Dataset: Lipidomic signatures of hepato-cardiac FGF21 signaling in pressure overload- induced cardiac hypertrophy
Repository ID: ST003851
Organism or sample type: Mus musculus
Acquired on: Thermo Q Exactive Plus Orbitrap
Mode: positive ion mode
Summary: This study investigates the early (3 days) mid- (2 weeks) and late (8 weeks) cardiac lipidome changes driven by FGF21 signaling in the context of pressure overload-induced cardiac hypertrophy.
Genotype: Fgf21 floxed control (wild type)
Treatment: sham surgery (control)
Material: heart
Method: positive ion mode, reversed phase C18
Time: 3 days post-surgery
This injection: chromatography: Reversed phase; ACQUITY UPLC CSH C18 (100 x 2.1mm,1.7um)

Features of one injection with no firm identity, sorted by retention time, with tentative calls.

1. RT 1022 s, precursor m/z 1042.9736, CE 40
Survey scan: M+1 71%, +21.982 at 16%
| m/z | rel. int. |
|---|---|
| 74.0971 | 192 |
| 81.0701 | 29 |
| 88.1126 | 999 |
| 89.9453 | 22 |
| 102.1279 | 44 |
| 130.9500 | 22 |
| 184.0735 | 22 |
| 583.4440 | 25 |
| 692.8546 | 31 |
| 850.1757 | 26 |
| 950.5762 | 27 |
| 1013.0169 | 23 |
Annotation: Tentative composition C67H128NO6+.

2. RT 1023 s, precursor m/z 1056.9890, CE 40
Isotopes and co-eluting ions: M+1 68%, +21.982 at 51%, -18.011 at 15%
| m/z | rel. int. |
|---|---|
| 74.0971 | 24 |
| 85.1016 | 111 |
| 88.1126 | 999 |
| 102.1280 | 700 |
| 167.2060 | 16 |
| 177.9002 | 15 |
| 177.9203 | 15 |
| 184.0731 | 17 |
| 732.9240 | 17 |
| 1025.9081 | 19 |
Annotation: Tentative composition C68H130NO6+. A better scan would help confirm this.

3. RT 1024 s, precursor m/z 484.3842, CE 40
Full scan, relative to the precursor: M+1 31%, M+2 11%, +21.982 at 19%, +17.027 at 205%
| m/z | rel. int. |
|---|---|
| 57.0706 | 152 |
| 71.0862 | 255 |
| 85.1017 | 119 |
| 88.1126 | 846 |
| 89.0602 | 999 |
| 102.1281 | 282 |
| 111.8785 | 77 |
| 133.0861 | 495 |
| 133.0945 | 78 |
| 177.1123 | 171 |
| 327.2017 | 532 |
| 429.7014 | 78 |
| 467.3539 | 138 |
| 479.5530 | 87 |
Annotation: Tentative composition C24H54NO8+. Likely class: Organooxygen compounds.

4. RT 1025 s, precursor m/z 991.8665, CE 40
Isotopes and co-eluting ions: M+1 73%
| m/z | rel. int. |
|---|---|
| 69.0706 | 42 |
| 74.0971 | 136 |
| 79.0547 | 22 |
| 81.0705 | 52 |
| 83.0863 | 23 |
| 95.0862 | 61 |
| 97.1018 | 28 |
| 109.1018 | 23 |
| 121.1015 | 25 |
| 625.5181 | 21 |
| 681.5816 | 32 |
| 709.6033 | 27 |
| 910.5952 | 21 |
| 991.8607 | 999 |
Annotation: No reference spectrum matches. Formula: undetermined. Fragments with one fitting formula: 97.1018 C7H13+, 95.0862 C7H11+, 81.0705 C6H9+, 74.0971 C4H12N+, 69.0706 C5H9+.

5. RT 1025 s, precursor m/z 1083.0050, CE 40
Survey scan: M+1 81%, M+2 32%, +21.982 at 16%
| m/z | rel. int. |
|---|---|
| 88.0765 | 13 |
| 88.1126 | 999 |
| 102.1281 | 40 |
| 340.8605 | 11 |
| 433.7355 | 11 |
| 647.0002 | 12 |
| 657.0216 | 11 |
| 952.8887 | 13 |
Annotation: Tentative composition C70H132NO6+.

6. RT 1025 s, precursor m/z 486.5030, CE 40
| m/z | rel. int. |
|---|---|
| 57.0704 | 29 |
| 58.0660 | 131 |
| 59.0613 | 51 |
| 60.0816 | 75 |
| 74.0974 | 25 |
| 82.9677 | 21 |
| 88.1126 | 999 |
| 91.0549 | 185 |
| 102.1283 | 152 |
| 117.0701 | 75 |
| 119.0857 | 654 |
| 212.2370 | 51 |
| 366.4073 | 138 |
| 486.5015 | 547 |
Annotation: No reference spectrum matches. Candidate ion formulas, none certain: C34H64N+ (score 0.87, explains 78%). Under C34H64N+: assigned ions: 119.0857 C9H11+, 91.0549 C7H7+, 88.1126 C5H14N+. The spectrum may be mixed.

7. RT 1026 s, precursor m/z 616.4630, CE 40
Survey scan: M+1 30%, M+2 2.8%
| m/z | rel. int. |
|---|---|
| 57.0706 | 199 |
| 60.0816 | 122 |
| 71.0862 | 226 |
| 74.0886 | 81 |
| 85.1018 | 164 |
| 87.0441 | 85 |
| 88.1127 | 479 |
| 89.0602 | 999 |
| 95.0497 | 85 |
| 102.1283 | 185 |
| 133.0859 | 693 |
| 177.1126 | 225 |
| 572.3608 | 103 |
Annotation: Tentative composition C30H66NO11+.

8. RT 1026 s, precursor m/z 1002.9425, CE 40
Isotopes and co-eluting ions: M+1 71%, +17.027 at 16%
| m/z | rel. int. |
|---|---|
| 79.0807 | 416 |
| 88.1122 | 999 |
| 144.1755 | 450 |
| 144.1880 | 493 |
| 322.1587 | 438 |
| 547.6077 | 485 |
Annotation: Tentative composition C64H124NO6+.

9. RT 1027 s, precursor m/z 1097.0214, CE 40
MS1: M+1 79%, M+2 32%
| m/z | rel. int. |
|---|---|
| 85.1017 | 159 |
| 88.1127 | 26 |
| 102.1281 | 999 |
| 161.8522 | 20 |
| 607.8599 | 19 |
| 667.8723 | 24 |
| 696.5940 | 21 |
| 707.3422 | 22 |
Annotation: Tentative composition C71H134NO6+.

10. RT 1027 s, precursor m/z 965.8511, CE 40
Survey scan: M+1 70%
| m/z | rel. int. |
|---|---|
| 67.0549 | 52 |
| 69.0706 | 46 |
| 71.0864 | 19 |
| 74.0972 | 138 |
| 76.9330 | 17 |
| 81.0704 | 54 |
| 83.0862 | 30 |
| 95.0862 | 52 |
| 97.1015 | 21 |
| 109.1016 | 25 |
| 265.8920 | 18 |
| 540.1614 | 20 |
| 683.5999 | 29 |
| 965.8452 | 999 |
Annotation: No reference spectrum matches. Formula: undetermined. Fragments with one fitting formula: 95.0862 C7H11+, 81.0704 C6H9+, 74.0972 C4H12N+, 69.0706 C5H9+, 67.0549 C5H7+.

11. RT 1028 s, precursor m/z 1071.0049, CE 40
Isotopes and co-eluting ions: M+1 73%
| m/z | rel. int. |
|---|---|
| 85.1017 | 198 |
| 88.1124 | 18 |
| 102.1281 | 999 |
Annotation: Tentative composition C69H132NO6+. Likely class: Glycerolipids.

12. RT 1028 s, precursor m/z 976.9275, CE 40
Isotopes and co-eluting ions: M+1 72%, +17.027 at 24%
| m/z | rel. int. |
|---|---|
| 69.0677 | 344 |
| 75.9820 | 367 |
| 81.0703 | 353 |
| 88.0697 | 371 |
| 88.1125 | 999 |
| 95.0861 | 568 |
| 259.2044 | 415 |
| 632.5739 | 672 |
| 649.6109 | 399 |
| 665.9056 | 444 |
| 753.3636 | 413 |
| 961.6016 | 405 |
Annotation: Tentative composition C62H122NO6+.

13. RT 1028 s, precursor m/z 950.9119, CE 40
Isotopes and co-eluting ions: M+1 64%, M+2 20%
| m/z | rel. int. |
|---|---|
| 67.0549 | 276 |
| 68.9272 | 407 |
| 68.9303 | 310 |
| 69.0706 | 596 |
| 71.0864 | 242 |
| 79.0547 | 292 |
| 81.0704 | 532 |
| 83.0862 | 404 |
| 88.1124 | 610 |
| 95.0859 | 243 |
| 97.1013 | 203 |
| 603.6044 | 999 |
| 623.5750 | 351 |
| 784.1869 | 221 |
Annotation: Tentative composition C60H120NO6+. A better scan would help confirm this.

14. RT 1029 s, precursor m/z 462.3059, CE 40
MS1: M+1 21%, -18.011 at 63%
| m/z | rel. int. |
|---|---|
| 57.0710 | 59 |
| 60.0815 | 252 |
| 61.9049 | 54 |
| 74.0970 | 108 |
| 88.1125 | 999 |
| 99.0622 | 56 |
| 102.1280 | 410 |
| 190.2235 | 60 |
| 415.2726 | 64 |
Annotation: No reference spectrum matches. Candidate ion formulas, none certain: C23H44NO8+ (score 0.68, explains 81%). Fragments with one fitting formula: 102.1280 C6H16N+, 88.1125 C5H14N+, 74.0970 C4H12N+, 60.0815 C3H10N+, 57.0710 C4H9+.

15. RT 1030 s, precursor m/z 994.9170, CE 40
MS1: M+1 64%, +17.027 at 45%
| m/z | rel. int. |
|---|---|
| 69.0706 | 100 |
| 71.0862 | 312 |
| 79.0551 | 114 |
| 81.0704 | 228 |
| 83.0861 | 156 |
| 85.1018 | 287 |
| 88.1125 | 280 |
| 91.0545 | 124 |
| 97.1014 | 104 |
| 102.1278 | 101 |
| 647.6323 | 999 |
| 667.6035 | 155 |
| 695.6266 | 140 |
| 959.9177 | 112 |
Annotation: Tentative composition C65H120NO5+. Another ion of the same compound would help confirm this.

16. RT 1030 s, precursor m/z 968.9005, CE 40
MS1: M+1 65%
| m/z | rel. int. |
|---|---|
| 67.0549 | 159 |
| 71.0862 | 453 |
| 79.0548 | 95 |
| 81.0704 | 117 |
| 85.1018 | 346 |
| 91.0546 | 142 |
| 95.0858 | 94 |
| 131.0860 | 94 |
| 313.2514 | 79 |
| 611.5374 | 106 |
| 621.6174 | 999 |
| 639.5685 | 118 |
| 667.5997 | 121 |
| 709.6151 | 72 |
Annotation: Tentative composition C63H118NO5+. Another ion of the same compound would help confirm this.

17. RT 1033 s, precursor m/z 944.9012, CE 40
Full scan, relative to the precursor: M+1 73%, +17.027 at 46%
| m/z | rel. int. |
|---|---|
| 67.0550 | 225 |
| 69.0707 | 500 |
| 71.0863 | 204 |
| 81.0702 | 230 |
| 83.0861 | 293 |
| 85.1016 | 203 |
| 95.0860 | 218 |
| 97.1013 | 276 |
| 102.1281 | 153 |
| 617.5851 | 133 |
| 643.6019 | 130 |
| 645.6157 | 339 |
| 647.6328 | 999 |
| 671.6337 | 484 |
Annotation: Tentative composition C61H118NO5+.

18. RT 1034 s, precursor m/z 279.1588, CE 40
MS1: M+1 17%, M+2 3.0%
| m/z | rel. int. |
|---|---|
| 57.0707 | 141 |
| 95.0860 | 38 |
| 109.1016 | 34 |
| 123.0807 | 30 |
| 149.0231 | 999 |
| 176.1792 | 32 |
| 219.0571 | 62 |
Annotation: Fragment formulas: 149.0231 C8H5O3+, 57.0707 C4H9+. Likely Dibutyl phthalate, CCCCOC(=O)c1ccccc1C(=O)OCCCC or a close isomer (C16H22O4, [M+H]+). Likely class: Benzene and substituted derivatives.
Ranked candidates for C16H22O4 [M+H]+: Dibutyl phthalate, CCCCOC(=O)c1ccccc1C(=O)OCCCC: 81%; Diisobutyl phthalate, CC(C)COC(=O)c1ccccc1C(=O)OCC(C)C: 6%; not listed: 13%

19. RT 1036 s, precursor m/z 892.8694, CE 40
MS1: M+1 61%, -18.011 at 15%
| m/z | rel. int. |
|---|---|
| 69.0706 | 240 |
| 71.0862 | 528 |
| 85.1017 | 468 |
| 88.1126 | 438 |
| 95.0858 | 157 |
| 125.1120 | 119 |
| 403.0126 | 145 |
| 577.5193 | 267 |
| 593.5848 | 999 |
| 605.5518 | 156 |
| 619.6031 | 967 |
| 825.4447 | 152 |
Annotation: Main product ions: 619.6031 C41H79O3+, 85.1017 C6H13+, 71.0862 C5H11+. Tentative composition C57H114NO5+. Likely class: Glycerolipids.

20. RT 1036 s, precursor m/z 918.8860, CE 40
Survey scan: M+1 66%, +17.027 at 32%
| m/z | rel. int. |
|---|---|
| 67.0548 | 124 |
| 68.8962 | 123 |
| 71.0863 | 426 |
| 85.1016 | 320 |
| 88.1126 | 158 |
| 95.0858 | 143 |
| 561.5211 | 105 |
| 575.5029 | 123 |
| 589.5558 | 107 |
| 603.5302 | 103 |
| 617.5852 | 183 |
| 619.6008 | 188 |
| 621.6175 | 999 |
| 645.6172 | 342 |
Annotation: Fragments: 645.6172 C43H81O3+, 621.6175 C41H81O3+, 619.6008 C41H79O3+, 617.5852 C41H77O3+, 85.1016 C6H13+, 71.0863 C5H11+. Ion C59H116NO5+, likely [M+NH4]+ of C59H112O5; structure open.

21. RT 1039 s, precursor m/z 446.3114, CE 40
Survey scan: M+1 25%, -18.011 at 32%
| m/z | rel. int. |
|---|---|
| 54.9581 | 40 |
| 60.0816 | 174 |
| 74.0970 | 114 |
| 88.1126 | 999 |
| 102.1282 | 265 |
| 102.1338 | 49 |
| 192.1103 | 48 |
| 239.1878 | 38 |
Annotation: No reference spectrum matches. Candidate ion formulas, none certain: C23H44NO7+ (score 0.62, explains 79%). Under C23H44NO7+: fragment formulas: 102.1282 C6H16N+, 88.1126 C5H14N+.

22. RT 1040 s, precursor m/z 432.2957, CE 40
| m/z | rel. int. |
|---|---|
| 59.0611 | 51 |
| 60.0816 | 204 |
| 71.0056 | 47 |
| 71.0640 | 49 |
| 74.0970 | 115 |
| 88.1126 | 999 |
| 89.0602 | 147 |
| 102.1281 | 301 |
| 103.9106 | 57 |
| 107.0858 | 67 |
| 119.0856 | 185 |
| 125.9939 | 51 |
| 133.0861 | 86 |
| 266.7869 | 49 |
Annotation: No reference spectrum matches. Candidate ion formulas, none certain: C22H42NO7+ (score 0.67, explains 68%). Fragments with one fitting formula: 119.0856 C9H11+, 102.1281 C6H16N+, 89.0602 C4H9O2+, 88.1126 C5H14N+, 60.0816 C3H10N+. The spectrum may be mixed.

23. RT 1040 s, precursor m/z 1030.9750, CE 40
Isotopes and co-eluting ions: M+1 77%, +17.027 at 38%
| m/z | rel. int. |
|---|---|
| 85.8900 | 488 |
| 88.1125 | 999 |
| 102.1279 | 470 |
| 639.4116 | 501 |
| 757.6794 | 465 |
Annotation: Tentative composition C66H128NO6+. A better scan would help confirm this.

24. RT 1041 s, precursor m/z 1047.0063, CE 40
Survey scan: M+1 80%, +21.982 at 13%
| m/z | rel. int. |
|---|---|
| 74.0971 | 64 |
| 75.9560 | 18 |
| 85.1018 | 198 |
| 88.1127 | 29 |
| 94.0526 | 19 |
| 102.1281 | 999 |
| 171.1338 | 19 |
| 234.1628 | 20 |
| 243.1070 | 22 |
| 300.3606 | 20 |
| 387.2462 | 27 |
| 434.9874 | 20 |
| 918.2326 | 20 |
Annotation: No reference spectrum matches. Formula: undetermined. Fragments with one fitting formula: 102.1281 C6H16N+, 85.1018 C6H13+, 74.0971 C4H12N+.

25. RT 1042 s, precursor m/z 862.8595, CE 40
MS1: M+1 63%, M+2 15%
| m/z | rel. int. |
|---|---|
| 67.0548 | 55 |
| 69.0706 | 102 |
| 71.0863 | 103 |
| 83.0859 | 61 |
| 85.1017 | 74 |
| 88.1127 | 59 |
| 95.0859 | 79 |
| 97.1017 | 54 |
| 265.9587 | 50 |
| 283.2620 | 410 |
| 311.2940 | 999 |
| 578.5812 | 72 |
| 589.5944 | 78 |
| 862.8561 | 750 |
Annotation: Tentative composition C56H112NO4+.
Ranked candidates for C56H108O4 [M+NH4]+: 38-[(Z)-octadec-9-enoyl]oxyoctatriacontanoic acid, CCCCCCCCC=CCCCCCCCC(=O)OCCCCCCCCCCCCCCCCCCCCCCCCCCCCCCCCCCCCCC(=O)O: 24%; 36-icos-11-enoyloxyhexatriacontanoic acid, CCCCCCCCC=CCCCCCCCCCC(=O)OCCCCCCCCCCCCCCCCCCCCCCCCCCCCCCCCCCCC(=O)O: 7%; 34-docos-13-enoyloxytetratriacontanoic acid, CCCCCCCCC=CCCCCCCCCCCCC(=O)OCCCCCCCCCCCCCCCCCCCCCCCCCCCCCCCCCC(=O)O: 4%; 32-tetracos-15-enoyloxydotriacontanoic acid, CCCCCCCCC=CCCCCCCCCCCCCCC(=O)OCCCCCCCCCCCCCCCCCCCCCCCCCCCCCCCC(=O)O: 4%; not listed: 61%

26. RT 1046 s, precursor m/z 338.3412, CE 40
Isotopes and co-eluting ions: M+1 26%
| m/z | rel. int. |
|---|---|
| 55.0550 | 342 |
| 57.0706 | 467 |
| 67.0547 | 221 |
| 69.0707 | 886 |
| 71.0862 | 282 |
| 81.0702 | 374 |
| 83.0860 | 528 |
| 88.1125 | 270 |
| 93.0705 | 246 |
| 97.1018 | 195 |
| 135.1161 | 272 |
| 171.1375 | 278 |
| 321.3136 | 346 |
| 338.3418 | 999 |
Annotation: Tentatively amylamine-C17:1, CCCCCCC=CCCCCCCCCC(=O)NCCCCC or a related isomer (C22H43NO, [M+H]+).

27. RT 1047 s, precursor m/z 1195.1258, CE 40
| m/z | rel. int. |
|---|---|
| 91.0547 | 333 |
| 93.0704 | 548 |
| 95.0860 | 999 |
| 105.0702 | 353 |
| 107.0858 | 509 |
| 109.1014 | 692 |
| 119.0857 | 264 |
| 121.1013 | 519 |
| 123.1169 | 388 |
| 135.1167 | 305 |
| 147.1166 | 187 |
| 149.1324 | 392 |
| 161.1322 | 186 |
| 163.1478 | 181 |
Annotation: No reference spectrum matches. Formula: undetermined. Fragments with one fitting formula: 121.1013 C9H13+, 109.1014 C8H13+, 107.0858 C8H11+, 95.0860 C7H11+, 93.0704 C7H9+.

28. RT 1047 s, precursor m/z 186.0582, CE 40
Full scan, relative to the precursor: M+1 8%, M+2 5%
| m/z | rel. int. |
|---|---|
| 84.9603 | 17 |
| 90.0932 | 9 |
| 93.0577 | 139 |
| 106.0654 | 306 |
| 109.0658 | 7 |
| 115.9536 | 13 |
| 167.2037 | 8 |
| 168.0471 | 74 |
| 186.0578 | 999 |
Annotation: Tentative composition C8H12NO2S+.

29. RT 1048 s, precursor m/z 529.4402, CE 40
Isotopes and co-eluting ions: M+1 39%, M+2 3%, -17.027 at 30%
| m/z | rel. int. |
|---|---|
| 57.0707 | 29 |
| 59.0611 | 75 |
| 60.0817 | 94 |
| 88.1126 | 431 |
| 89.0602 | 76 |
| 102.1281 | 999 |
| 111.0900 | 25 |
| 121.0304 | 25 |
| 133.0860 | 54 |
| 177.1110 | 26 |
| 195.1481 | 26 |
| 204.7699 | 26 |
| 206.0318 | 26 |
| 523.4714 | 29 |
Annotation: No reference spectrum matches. Formula: undetermined. Fragments with one fitting formula: 102.1281 C6H16N+, 89.0602 C4H9O2+, 88.1126 C5H14N+, 60.0817 C3H10N+, 59.0611 C2H7N2+.
